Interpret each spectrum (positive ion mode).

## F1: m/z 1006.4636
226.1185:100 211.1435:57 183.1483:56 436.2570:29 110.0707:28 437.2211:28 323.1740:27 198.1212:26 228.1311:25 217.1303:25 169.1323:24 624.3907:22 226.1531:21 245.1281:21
Small ions: 110.0707 C5H8N3+. Often a marker: 110.0707 (histidine immonium); isomers are possible. Retention time: 5.2 min.

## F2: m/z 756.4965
756.4922:100[C44H71NO7P+ (precursor)] 184.0746:67[C12H10NO+] 418.2455:20 533.3336:18 359.2022:17 475.2907:16 649.4119:15 417.2408:14 733.9880:13 592.3842:11 650.4202:10[C36H61NO7P+ (loss of C8H10)] 591.3828:10 255.1642:9 77.0397:9
Ion formula probably C44H71NO7P+. (p = 0.59). Retention time: 9.8 min.

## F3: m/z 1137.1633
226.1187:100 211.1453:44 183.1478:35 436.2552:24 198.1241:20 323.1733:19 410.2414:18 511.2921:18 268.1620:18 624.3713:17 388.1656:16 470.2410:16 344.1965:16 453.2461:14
Not annotated. Retention time: 5.0 min.

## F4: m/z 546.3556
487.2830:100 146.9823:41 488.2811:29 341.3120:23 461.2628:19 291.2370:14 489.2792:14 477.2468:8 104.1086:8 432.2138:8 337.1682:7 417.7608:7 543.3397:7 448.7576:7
Ion formula C26H54NNaO7P+; adduct and structure open. A better scan would help confirm this. Retention time: 7.2 min.

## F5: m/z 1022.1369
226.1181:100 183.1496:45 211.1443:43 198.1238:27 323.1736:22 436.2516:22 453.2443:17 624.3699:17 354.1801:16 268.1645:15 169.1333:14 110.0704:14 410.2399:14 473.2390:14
Small ions: 169.1333 C9H17N2O+, 110.0704 C5H8N3+. Retention time: 5.0 min.

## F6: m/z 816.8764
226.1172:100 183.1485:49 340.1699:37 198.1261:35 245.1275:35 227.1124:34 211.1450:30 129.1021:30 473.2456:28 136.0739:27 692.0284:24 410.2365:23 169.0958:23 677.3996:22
Small ions: 129.1021 C6H13N2O+. Retention time: 4.7 min.

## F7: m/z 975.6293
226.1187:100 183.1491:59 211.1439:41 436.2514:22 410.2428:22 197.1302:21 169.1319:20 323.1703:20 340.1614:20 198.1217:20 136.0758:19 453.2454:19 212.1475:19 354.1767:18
Small ions: 136.0758 C8H10NO+. Often a marker: 136.0758 (tyrosine immonium); isomers are possible. Retention time: 5.1 min.

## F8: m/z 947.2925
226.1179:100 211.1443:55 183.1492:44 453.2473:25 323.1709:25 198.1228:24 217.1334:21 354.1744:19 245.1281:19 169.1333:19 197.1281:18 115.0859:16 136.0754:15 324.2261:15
Small ions: 115.0859 C5H11N2O+. Retention time: 5.1 min.

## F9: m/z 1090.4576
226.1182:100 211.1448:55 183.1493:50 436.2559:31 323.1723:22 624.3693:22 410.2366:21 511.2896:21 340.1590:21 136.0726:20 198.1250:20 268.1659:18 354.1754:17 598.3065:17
No confident match or formula. Retention time: 5.0 min.

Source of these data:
Sample origin: Homo sapiens
MS platform: maXis
Sample metadata: extract: methanol-water (4:1); material: breast milk; clinical group: healthy; method: positive ESI, C18 RP-UPLC, maXis Impact, 5 uL injection
Tags: breast milk, GNPS, SEED CMI
